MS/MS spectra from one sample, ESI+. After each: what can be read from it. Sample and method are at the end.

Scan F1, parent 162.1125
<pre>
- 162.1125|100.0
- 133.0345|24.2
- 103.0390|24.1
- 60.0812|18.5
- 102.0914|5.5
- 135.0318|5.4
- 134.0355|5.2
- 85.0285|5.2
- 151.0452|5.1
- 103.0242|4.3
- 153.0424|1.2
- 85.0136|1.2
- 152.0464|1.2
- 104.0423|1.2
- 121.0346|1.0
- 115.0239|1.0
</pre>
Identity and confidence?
The ion is C7H16NO3+. This scan alone may not settle the call. (p = 0.97). RT 16 s.
Fragment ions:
  60.0812 C3H10N+ loss of C4H6O3
  85.0285 C4H5O2+ loss of C3H11NO
  102.0914 C5H12NO+ loss of C2H4O2
  103.0390 C4H7O3+ loss of C3H9N
  162.1125 C7H16NO3+ precursor

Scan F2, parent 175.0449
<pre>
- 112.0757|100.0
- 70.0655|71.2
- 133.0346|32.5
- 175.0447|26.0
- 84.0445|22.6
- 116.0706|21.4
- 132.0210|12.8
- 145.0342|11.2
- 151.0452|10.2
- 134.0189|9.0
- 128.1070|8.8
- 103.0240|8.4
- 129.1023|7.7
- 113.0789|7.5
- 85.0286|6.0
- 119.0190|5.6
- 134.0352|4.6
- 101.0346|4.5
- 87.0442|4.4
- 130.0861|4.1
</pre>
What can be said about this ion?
Mass differences fit CH2O to 145.0342, C2H2O to 133.0346. RT 16 s.

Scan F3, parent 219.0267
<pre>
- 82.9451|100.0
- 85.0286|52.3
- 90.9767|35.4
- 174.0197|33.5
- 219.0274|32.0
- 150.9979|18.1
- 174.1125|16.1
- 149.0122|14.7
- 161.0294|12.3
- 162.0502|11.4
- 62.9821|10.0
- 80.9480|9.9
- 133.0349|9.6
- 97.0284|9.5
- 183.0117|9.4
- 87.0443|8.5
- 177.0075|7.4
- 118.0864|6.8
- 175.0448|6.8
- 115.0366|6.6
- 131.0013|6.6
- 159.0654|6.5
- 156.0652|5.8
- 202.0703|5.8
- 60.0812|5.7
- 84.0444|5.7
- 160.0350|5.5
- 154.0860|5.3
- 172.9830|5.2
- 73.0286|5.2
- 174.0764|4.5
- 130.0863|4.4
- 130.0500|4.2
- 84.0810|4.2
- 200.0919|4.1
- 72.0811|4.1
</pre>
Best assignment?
Tentative composition C6H12KO6+. This scan alone may not settle the call. RT 16 s.

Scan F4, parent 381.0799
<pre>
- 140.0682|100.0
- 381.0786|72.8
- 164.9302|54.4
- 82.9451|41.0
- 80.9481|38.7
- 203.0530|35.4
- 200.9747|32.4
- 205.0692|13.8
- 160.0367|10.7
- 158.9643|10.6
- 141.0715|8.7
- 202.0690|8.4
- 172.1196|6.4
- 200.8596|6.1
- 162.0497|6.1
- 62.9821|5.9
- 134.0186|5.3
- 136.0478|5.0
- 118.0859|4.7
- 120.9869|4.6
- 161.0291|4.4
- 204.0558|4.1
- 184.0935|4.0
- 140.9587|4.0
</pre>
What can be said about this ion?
Tentative composition C12H22KO11+. This scan alone may not settle the call. Some main peaks are unassigned, so the spectrum may be mixed. RT 17 s.

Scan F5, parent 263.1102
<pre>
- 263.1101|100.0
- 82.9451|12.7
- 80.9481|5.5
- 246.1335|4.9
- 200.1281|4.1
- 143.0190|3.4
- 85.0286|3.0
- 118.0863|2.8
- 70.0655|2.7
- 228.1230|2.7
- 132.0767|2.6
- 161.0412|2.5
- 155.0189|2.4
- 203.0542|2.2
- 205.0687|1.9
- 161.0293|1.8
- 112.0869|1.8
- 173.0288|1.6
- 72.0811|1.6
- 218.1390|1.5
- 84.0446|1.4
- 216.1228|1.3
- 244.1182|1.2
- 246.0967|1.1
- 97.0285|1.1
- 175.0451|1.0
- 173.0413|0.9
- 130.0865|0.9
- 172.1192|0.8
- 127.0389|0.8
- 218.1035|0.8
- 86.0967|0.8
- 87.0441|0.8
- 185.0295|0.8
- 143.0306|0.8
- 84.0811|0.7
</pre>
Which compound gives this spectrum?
Low-mass fragments fit 118.0863 C5H12NO2+, 87.0441 C4H7O2+, 86.0967 C5H12N+, 85.0286 C4H5O2+, 84.0811 C5H10N+, 84.0446 C4H6NO+, 72.0811 C4H10N+, 70.0655 C4H8N+. Often a marker: 70.0655 (proline immonium); isomers are possible. RT 17 s.

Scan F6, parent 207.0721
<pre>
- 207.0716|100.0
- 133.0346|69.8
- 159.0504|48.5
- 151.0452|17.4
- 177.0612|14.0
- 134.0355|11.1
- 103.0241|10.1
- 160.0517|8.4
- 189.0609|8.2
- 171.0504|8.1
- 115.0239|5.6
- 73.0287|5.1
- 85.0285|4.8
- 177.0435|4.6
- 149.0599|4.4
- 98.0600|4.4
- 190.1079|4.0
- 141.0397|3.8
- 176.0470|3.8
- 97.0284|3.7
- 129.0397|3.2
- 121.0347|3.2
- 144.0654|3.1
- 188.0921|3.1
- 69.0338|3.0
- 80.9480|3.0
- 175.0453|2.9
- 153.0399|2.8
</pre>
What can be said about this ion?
Mass differences fit H2O to 189.0609, CH2O to 177.0612, 2 H2O to 171.0504. RT 17 s.

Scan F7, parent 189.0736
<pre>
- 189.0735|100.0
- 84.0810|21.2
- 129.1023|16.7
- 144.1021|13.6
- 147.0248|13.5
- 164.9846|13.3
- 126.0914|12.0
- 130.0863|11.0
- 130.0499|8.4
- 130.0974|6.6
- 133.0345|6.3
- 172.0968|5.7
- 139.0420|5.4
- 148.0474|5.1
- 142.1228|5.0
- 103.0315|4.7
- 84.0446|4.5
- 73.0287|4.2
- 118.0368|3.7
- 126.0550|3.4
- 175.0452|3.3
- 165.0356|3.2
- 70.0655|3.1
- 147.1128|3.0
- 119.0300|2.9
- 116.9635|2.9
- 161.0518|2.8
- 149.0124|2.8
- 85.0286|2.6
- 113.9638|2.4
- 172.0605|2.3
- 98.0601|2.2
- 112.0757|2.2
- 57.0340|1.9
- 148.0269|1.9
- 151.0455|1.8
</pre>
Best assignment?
Low-mass fragments fit 130.0499 C5H8NO3+, 84.0810 C5H10N+, 84.0446 C4H6NO+, 70.0655 C4H8N+. Often a marker: 84.0810 (lysine or pipecolate immonium), 84.0446 (glutamate or glutamine fragment); isomers are possible. RT 18 s.

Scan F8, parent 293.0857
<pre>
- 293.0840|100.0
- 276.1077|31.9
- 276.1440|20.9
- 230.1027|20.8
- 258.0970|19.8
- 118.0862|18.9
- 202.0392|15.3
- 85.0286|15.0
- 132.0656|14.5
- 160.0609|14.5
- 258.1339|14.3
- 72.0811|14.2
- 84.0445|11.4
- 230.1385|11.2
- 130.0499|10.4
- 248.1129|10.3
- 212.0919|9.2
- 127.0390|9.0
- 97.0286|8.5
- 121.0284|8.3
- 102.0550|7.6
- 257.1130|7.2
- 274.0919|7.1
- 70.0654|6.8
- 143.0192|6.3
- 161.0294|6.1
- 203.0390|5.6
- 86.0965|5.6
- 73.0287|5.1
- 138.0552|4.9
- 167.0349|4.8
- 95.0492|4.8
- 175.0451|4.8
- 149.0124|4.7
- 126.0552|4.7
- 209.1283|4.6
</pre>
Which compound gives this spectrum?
Low-mass fragments fit 132.0656 C5H10NO3+, 130.0499 C5H8NO3+, 118.0862 C5H12NO2+, 102.0550 C4H8NO2+, 86.0965 C5H12N+, 85.0286 C4H5O2+, 84.0445 C4H6NO+, 73.0287 C3H5O2+, 72.0811 C4H10N+, 70.0654 C4H8N+. Often a marker: 86.0965 (leucine or isoleucine immonium), 84.0445 (glutamate or glutamine fragment), 70.0654 (proline immonium); isomers are possible. RT 19 s.

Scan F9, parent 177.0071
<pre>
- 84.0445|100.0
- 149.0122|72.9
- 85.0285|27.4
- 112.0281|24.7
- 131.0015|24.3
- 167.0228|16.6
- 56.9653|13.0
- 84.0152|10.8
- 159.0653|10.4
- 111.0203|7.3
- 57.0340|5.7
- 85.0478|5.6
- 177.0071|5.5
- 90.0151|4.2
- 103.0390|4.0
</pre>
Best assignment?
Likely metal adduct ion. (p = 0.70). RT 21 s.

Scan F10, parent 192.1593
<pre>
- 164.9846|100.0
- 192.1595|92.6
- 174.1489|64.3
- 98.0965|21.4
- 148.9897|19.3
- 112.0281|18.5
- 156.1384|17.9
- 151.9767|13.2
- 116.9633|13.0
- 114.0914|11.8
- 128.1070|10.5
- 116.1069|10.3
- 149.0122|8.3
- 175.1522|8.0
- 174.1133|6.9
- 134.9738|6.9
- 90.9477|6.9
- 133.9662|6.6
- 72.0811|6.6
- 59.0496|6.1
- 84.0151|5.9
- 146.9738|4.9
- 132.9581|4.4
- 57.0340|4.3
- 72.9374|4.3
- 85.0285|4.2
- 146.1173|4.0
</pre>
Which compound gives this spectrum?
The ion is C9H22NO3+. RT 21 s.

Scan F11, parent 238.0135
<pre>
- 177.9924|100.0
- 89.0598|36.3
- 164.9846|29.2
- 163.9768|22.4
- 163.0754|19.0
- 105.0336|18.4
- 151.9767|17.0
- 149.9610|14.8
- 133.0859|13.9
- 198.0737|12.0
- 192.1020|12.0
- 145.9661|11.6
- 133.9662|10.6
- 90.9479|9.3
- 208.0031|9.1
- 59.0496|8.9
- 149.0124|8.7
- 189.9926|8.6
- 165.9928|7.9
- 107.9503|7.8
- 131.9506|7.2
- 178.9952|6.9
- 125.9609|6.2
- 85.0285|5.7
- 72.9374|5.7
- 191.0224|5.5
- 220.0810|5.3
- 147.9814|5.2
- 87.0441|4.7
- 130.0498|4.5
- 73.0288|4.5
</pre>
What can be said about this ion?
Probably not a sample metabolite as such: iron adduct ion, FeC6H14O6+. (p = 0.81). RT 22 s.

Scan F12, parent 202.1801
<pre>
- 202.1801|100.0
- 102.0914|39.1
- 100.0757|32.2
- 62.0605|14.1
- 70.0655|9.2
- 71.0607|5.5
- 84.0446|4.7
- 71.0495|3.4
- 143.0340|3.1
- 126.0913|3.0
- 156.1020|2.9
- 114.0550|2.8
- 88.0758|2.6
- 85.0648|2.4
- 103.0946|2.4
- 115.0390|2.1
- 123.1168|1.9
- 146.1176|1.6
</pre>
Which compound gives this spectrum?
[M+H]+ of C11H23NO2; a weak lead is 4-Hydroxy-1-(2-hydroxyethyl)-2,2,6,6-tetramethylpiperidine, CC1(C)CC(O)CC(C)(C)N1CCO or something close to it. (p = 0.56). RT 23 s.
Candidates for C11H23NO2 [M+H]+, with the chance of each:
  4-Hydroxy-1-(2-hydroxyethyl)-2,2,6,6-tetramethylpiperidine, CC1(C)CC(O)CC(C)(C)N1CCO, p=27%
  not listed, p=73%
Fragment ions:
  62.0605 C2H8NO+ loss of C9H16O
  70.0655 C4H8N+ loss of C7H16O2
  71.0495 C4H7O+ loss of C7H17NO
  84.0446 C4H6NO+ loss of C7H18O
  85.0648 C5H9O+ loss of C6H15NO
  88.0758 C4H10NO+ loss of C7H14O
  100.0757 C5H10NO+ loss of C6H14O
  102.0914 C5H12NO+ loss of C6H12O
  123.1168 C9H15+ loss of C2H9NO2
  146.1176 C7H16NO2+ loss of C4H8
  202.1801 C11H24NO2+ precursor

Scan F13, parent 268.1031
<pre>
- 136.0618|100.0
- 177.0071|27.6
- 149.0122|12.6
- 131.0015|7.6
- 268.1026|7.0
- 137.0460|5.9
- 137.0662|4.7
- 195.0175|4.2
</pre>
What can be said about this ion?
[M+H]+ of C10H13N5O4; best candidate, uncertain: Adenosine, Nc1ncnc2c1ncn2C1OC(CO)C(O)C1O. Likely class: Purine nucleosides. (p = 0.66). RT 23 s.
Candidates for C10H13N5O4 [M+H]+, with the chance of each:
  Adenosine, Nc1ncnc2c1ncn2C1OC(CO)C(O)C1O, p=66%
  not listed, p=34%
Fragment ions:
  136.0618 C5H6N5+ loss of C5H8O4
  137.0460 C5H5N4O+ loss of C5H9NO3
  268.1026 C10H14N5O4+ precursor

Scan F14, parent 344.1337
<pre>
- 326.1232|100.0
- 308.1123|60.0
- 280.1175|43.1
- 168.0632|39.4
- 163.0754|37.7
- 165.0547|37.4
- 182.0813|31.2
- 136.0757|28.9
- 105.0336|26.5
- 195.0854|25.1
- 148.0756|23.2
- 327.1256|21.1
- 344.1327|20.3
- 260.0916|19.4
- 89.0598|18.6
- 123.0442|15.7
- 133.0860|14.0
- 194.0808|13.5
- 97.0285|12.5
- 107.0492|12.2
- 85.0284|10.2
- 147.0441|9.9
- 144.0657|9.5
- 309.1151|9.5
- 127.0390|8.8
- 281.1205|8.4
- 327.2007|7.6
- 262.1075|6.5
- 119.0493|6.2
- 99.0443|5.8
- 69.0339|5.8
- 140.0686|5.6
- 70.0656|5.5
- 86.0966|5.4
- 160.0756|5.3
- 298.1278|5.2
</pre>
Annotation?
[M+H]+ of C15H21NO8; probably N-Fructosyl tyrosine, O=C(O)C(Cc1ccc(O)cc1)NCC1(O)OC(CO)C(O)C1O or a near isomer. Likely class: Carboxylic acids and derivatives. (p = 0.78). RT 23 s.
Candidates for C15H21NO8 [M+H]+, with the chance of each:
  N-(1-deoxy-fructopyranos-1-yl)-tyrosine betaine, O=C(O)C(Cc1ccc(O)cc1)NCC1(O)OCC(O)C(O)C1O, p=18%
  N-Fructosyl tyrosine, O=C(O)C(Cc1ccc(O)cc1)NCC1(O)OC(CO)C(O)C1O, p=17%
  O=C(O)C(Cc1ccc(O)cc1)NCC(=O)C(O)C(O)C(O)CO, p=3%
  not listed, p=62%
Fragment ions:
  69.0339 C4H5O+
  70.0656 C4H8N+
  85.0284 C4H5O2+
  86.0966 C5H12N+
  89.0598 C4H9O2+
  97.0285 C5H5O2+
  99.0443 C5H7O2+
  105.0336 C7H5O+
  107.0492 C7H7O+
  119.0493 C8H7O+
  123.0442 C7H7O2+
  127.0390 C6H7O3+
  133.0860 C6H13O3+
  136.0757 C8H10NO+
  144.0657 C6H10NO3+
  147.0441 C9H7O2+ loss of C6H15NO6
  148.0756 C9H10NO+ loss of C6H12O7
  160.0756 C10H10NO+ loss of C5H12O7
  163.0754 C10H11O2+ loss of C5H11NO6
  165.0547 C9H9O3+ loss of C6H13NO5
  182.0813 C9H12NO3+ loss of C6H10O5
  194.0808 C10H12NO3+ loss of C5H10O5
  195.0854 C7H15O6+ loss of C8H7NO2
  260.0916 C14H14NO4+ loss of CH8O4
  262.1075 C14H16NO4+ loss of CH6O4
  280.1175 C14H18NO5+ loss of CH2O2 + H2O
  298.1278 C14H20NO6+ loss of CH2O2
  308.1123 C15H18NO6+ loss of 2 H2O
  326.1232 C15H20NO7+ loss of H2O
  344.1327 C15H22NO8+ precursor

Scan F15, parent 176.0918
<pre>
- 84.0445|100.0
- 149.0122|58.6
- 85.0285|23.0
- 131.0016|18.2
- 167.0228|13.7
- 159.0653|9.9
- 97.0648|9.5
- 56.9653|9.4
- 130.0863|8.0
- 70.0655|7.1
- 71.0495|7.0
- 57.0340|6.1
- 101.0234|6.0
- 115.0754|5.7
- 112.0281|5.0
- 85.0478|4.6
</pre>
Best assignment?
[M+H]+ of C7H13NO4; best candidate, uncertain: Poly(gamma-ethyl L-glutamate), CCOC(=O)CCC(N)C(=O)O. Likely class: Carboxylic acids and derivatives. (p = 0.58). RT 24 s.
Candidates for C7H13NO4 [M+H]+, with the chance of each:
  Poly(gamma-ethyl L-glutamate), CCOC(=O)CCC(N)C(=O)O, p=58%
  not listed, p=42%
Fragment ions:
  57.0340 C3H5O+ loss of C4H9NO3
  70.0655 C4H8N+ loss of C3H6O4
  71.0495 C4H7O+ loss of C3H7NO3
  84.0445 C4H6NO+ loss of C3H8O3
  85.0285 C4H5O2+ loss of C3H9NO2
  97.0648 C6H9O+ loss of CH5NO3
  101.0234 C4H5O3+ loss of C3H9NO
  115.0754 C6H11O2+ loss of CH3NO2
  130.0863 C6H12NO2+ loss of CH2O2
  159.0653 C7H11O4+ loss of NH3

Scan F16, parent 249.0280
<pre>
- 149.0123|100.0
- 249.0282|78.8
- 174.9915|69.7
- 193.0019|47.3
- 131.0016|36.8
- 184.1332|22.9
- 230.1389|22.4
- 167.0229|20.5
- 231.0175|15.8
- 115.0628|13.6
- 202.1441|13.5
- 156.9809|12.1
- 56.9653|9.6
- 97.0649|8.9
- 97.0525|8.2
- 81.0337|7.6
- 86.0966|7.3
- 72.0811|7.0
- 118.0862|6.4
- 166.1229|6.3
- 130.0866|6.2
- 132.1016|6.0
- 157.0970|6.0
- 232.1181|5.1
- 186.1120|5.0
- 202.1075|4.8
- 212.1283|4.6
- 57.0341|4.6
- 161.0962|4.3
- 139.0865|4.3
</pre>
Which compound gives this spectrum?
Likely metal adduct ion. (p = 0.68). RT 25 s.

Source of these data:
Source: Homo sapiens
Acquired on: Q Exactive
Time: day 4
Method: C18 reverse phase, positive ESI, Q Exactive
Extract: ethanol-water (9:1)
Material: feces
